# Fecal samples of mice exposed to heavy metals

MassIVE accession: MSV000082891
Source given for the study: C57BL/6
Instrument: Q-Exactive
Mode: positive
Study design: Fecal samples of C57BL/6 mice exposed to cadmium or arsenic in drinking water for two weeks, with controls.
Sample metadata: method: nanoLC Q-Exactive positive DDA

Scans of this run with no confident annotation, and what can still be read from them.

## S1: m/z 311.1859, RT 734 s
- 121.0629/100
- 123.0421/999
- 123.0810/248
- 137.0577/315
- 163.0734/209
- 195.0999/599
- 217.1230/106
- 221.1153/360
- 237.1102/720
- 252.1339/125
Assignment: Tentative composition C17H27O5+. A better scan would help confirm this.

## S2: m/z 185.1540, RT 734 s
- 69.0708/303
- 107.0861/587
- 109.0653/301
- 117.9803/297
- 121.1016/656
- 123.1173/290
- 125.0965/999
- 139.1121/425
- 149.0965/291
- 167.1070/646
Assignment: Tentatively delta-Undecalactone, CCCCCCC1CCCC(=O)O1 or a related isomer (C11H20O2, [M+H]+).
Structure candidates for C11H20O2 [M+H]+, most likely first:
delta-Undecalactone, CCCCCCC1CCCC(=O)O1: 0.25
CCCCCCC1(C)CCC(=O)O1: 0.04
something else: 0.71
Assigned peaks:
69.0708: C5H9+ loss of C6H12O2
107.0861: C8H11+ loss of C3H10O2
121.1016: C9H13+ loss of C2H8O2
123.1173: C9H15+ loss of C2H6O2
125.0965: C8H13O+ loss of C3H8O
139.1121: C9H15O+ loss of C2H6O

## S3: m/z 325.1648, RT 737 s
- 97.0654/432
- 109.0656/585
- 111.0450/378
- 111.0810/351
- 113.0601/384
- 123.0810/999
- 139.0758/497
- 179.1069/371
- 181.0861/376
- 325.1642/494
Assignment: Tentative composition C15H26NaO6+. Another ion of the same compound would help confirm this.
Assigned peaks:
97.0654: C6H9O+
109.0656: C7H9O+
111.0450: C6H7O2+
111.0810: C7H11O+
113.0601: C6H9O2+
123.0810: C8H11O+
139.0758: C8H11O2+ loss of C7H15NaO4
179.1069: C11H15O2+ loss of C4H11NaO4
181.0861: C10H13O3+ loss of C5H13NaO3
325.1642: precursor

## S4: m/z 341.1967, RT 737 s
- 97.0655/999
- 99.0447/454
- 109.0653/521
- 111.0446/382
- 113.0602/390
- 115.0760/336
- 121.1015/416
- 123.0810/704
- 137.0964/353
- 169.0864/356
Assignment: Tentative composition C18H29O6+.
Assigned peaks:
97.0655: C6H9O+
99.0447: C5H7O2+
109.0653: C7H9O+
111.0446: C6H7O2+
113.0602: C6H9O2+
115.0760: C6H11O2+
121.1015: C9H13+
123.0810: C8H11O+
137.0964: C9H13O+
169.0864: C9H13O3+ loss of C9H16O3

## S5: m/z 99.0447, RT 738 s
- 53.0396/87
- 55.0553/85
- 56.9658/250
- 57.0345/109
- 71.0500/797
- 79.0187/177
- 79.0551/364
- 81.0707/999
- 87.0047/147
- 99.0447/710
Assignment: Tentative composition C5H7O2+.

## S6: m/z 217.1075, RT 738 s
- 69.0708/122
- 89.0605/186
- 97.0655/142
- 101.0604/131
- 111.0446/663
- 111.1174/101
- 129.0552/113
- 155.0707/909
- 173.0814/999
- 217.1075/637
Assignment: [M+H]+ of C10H16O5; best candidate, uncertain: Lactone G (AA-DEG), O=C1CCCCC(=O)OCCOCCO1.
Structure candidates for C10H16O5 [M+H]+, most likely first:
Lactone G (AA-DEG), O=C1CCCCC(=O)OCCOCCO1: 0.61
something else: 0.39
Assigned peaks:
69.0708: C5H9+ loss of C5H8O5
89.0605: C4H9O2+ loss of C6H8O3
97.0655: C6H9O+ loss of C4H8O4
101.0604: C5H9O2+ loss of C5H8O3
111.0446: C6H7O2+ loss of C4H10O3
111.1174: C8H15+ loss of C2H2O5
129.0552: C6H9O3+ loss of C4H8O2
155.0707: C8H11O3+ loss of C2H6O2
173.0814: C8H13O4+ loss of C2H4O
217.1075: precursor

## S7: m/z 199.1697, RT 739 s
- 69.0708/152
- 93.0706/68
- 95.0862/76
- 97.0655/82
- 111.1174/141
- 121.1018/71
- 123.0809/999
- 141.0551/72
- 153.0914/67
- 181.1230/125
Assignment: Ion C12H23O2+, likely [M+H]+ of C12H22O2; structure open. Some main peaks are unassigned, so the spectrum may be mixed.

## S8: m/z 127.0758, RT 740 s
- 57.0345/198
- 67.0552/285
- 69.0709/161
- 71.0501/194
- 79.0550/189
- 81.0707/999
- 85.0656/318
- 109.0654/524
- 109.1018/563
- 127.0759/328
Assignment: Ion C7H11O2+, likely [M+H]+ of C7H10O2; structure open.
Assigned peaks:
57.0345: C3H5O+ loss of C4H6O
67.0552: C5H7+ loss of C2H4O2
69.0709: C5H9+ loss of C2H2O2
71.0501: C4H7O+ loss of C3H4O
79.0550: C6H7+ loss of CH4O2
81.0707: C6H9+ loss of CH2O2
85.0656: C5H9O+ loss of C2H2O
109.0654: C7H9O+ loss of H2O
127.0759: precursor
